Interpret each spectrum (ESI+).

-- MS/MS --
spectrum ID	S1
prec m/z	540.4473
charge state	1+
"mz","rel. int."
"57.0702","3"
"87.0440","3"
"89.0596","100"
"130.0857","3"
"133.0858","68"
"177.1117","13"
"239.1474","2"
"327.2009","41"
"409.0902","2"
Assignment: Tentatively CCCCCCCCCCCCCCOCCOCCOCCOCCOCCOCCOCCO or a related isomer (C28H58O8, [M+NH4]+). Confidence 0.61. RT 478 s.
Annotated peaks: 327.2009: C14H31O8+
Possible structures for C28H58O8 [M+NH4]+ (probability): CCCCCCCCCCCCCCOCCOCCOCCOCCOCCOCCOCCO: 0.61; not listed: 0.39

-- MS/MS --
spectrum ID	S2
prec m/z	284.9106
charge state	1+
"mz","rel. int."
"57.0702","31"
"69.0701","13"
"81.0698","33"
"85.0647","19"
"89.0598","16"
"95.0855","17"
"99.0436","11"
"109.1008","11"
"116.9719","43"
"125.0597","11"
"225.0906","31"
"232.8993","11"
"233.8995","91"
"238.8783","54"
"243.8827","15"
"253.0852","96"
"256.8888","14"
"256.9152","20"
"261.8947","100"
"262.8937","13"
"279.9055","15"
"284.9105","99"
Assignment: Reads as inorganic or metal-containing ion. This scan alone may not settle the call. Confidence 0.78. RT 479 s.

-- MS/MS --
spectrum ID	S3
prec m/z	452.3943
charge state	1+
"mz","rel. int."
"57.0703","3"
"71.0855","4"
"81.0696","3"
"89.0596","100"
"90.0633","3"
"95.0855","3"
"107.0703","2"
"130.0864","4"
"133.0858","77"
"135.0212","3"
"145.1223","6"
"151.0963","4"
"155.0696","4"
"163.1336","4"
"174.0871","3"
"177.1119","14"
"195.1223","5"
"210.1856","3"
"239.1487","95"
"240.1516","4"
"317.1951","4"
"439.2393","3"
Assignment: [M+NH4]+ of C24H50O6; probably CCCCCCCCCCCCCCOCCOCCOCCOCCOCCO or a near isomer. Likely class: Organooxygen compounds. Confidence 0.74. RT 480 s.
Annotated peaks: 145.1223: C8H17O2+; 195.1223: C8H19O5+; 239.1487: C10H23O6+
Possible structures for C24H50O6 [M+NH4]+ (probability): CCCCCCCCCCCCCCOCCOCCOCCOCCOCCO: 0.74; not listed: 0.26

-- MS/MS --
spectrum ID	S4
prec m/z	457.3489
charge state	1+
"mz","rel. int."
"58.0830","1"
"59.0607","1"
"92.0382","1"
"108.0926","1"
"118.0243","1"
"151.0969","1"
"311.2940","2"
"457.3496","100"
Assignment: Ion formula probably C24H50NaO6+. Another ion of the same compound would help confirm this. RT 480 s.

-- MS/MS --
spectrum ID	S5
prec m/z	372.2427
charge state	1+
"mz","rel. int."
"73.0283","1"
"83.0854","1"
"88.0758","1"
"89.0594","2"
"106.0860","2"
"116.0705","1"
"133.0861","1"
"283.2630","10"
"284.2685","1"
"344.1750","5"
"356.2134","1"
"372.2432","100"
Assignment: Ion formula probably C25H30N3+. RT 480 s.

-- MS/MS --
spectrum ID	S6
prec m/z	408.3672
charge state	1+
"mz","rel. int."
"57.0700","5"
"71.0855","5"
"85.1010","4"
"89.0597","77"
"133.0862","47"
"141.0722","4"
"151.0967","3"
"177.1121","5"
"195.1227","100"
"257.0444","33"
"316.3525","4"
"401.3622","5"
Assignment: Tentatively 2-[2-[2-(2-tetradecoxyethoxy)ethoxy]ethoxy]ethanol, CCCCCCCCCCCCCCOCCOCCOCCOCCO or a related isomer (C22H46O5, [M+NH4]+). Likely class: Organooxygen compounds. Confidence 0.62. RT 481 s.
Annotated peaks: 57.0700: C4H9+; 71.0855: C5H11+; 85.1010: C6H13+; 195.1227: C8H19O5+
Possible structures for C22H46O5 [M+NH4]+ (probability): 2-[2-[2-(2-tetradecoxyethoxy)ethoxy]ethoxy]ethanol, CCCCCCCCCCCCCCOCCOCCOCCOCCO: 0.62; not listed: 0.38

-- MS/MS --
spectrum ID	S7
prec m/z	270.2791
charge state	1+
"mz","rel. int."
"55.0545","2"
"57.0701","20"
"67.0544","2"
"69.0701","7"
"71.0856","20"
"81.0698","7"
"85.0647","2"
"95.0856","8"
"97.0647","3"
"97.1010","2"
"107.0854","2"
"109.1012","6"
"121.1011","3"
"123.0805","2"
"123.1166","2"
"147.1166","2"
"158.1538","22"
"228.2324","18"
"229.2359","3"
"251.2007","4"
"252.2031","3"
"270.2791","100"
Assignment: C17H36NO+; most likely C17H35NO as [M+H]+. No structure assigned. Confidence 0.84. RT 481 s.
Annotated peaks: 55.0545: C4H7+; 57.0701: C4H9+; 67.0544: C5H7+; 69.0701: C5H9+; 71.0856: C5H11+; 81.0698: C6H9+; 85.0647: C5H9O+; 95.0856: C7H11+; 97.0647: C6H9O+; 97.1010: C7H13+; 107.0854: C8H11+; 109.1012: C8H13+; 121.1011: C9H13+; 123.1166: C9H15+; 158.1538: C9H20NO+; 228.2324: C14H30NO+; 270.2791: precursor

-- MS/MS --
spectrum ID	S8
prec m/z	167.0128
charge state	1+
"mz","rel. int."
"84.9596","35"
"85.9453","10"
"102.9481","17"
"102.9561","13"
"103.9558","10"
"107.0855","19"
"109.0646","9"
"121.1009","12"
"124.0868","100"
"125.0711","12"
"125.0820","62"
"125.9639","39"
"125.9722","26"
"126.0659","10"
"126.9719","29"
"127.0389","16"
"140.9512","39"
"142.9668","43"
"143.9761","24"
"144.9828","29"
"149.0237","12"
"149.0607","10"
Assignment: Reads as inorganic or metal-containing ion. This scan alone may not settle the call. Confidence 0.78. RT 482 s.

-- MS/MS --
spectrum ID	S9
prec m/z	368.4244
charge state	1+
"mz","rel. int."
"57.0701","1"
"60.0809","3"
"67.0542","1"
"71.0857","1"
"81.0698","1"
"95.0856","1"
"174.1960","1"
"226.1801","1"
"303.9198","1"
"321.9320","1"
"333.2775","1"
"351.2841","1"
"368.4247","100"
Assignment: Ion formula probably C25H54N+. This scan alone may not settle the call. RT 485 s.

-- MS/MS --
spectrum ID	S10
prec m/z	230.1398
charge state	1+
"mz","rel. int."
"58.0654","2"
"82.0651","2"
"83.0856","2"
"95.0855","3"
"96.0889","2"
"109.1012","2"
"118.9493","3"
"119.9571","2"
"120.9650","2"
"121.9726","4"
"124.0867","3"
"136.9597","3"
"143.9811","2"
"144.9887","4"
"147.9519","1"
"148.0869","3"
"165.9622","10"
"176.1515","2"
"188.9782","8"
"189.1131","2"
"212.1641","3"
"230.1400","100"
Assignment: Ion formula probably C12H16N5+. This spectrum alone may not be enough to confirm it. RT 486 s.

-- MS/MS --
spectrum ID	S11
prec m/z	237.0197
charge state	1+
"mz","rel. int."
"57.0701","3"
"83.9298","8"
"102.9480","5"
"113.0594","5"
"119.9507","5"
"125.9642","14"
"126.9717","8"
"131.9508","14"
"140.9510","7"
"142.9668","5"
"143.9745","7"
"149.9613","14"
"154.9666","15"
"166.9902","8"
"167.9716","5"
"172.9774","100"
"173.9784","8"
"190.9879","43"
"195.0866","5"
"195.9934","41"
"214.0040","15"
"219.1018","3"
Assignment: Reads as inorganic or metal-containing ion. Confidence 0.80. RT 486 s.

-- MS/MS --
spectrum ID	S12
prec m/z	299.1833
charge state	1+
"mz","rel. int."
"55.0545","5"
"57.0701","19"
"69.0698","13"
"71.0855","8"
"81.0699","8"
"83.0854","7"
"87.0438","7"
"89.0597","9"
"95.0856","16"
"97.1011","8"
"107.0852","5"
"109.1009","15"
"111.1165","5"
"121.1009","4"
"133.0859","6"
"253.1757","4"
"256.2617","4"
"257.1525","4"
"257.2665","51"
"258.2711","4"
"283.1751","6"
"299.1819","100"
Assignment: Ion formula probably C14H28NaO5+. This scan alone may not settle the call. Confidence 0.67. RT 487 s.
Annotated peaks: 55.0545: C4H7+; 57.0701: C4H9+; 69.0698: C5H9+; 71.0855: C5H11+; 81.0699: C6H9+; 83.0854: C6H11+; 87.0438: C4H7O2+; 89.0597: C4H9O2+; 95.0856: C7H11+; 97.1011: C7H13+; 107.0852: C8H11+; 109.1009: C8H13+; 111.1165: C8H15+; 121.1009: C9H13+; 133.0859: C6H13O3+; 299.1819: precursor
Possible structures for C14H28O5 [M+Na]+ (probability): 2,3,14-trihydroxytetradecanoic acid, O=C(O)C(O)C(O)CCCCCCCCCCCO: 0.12; not listed: 0.88

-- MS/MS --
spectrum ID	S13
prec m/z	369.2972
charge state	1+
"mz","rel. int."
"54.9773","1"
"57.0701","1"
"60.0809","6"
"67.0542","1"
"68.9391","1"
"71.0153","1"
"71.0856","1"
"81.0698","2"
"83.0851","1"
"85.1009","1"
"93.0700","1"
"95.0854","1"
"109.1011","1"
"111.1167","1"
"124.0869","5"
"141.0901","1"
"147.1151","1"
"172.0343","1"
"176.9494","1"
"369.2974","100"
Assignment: Composition C20H42NaO4+; not identified further. Another ion of the same compound would help confirm this. RT 488 s.

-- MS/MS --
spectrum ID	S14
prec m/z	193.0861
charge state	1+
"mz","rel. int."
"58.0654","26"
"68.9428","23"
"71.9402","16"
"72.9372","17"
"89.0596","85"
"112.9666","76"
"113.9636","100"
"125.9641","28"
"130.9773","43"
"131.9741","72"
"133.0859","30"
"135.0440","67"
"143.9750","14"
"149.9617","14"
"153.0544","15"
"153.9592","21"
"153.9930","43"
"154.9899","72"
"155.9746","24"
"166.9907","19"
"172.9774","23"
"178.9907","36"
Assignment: Ion formula probably C11H13O3+. Some main peaks are unassigned, so the spectrum may be mixed. RT 488 s.

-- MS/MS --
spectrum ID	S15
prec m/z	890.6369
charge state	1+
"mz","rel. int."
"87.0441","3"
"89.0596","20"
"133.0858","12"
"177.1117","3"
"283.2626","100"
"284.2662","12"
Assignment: [M+NH4]+ of C44H88O16; probably CCCCCCCCCCCCCCCC(=O)OCCOCCOCCOCCOCCOCCOCCOCCOCCOCCOCCOCCOCCOCCO or a near isomer. Confidence 0.73. RT 491 s.
Annotated peaks: 89.0596: C4H9O2+; 133.0858: C6H13O3+; 283.2626: C18H35O2+
Possible structures for C44H88O16 [M+NH4]+ (probability): CCCCCCCCCCCCCCCC(=O)OCCOCCOCCOCCOCCOCCOCCOCCOCCOCCOCCOCCOCCOCCO: 0.73; not listed: 0.27

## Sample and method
Mass spectrometer: Q Exactive
Study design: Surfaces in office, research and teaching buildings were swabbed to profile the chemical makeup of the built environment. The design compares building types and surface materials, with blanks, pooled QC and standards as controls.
Method: C18 positive ESI Q Exactive Plus
Run type: blank
Title: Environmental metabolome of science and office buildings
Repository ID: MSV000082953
